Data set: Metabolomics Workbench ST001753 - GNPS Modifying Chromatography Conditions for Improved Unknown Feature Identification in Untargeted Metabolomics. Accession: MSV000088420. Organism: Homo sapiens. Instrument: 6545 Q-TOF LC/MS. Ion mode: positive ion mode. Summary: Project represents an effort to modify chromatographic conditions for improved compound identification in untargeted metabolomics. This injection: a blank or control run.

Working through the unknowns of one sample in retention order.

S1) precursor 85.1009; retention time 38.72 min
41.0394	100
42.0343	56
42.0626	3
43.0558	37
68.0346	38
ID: Composition C6H13+; not identified further. Some main peaks are unassigned, so the spectrum may be mixed.

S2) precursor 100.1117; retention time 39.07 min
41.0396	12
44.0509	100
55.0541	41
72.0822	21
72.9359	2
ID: Ion formula probably C6H14N+. The call may need more than this one scan.

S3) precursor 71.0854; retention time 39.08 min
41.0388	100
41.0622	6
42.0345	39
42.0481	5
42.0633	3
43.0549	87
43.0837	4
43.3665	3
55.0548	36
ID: Composition C5H11+; not identified further. This scan alone may not settle the call.

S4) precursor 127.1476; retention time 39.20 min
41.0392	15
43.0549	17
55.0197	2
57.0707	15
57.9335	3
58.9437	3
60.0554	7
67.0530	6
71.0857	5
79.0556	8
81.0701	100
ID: Fragments: 57.0707 C4H9+, 43.0549 C3H7+. Composition C9H19+; not identified further. Some main peaks are unassigned, so the spectrum may be mixed.

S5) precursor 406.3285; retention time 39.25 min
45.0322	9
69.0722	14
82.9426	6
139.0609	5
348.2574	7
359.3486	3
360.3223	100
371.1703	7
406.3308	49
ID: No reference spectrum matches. Tentative formulas, best first: C20H44N3O5+, score 0.11. Mass differences fit CH2O2 to 360.3223.

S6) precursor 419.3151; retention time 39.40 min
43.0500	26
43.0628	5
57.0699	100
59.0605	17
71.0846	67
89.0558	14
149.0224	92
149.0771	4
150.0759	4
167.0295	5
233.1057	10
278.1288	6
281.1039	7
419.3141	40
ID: Ion formula probably C26H43O4+. The call may need more than this one scan.

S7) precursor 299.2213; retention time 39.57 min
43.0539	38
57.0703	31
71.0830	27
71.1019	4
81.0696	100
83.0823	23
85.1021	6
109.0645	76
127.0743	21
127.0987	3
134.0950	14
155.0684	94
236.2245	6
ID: Ion formula probably C17H31O4+. The call may need more than this one scan.

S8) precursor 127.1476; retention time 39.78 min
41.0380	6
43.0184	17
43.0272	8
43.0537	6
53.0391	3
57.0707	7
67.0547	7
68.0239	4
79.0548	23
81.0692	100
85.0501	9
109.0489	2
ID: Composition C9H19+; not identified further. Some main peaks are unassigned, so the spectrum may be mixed.
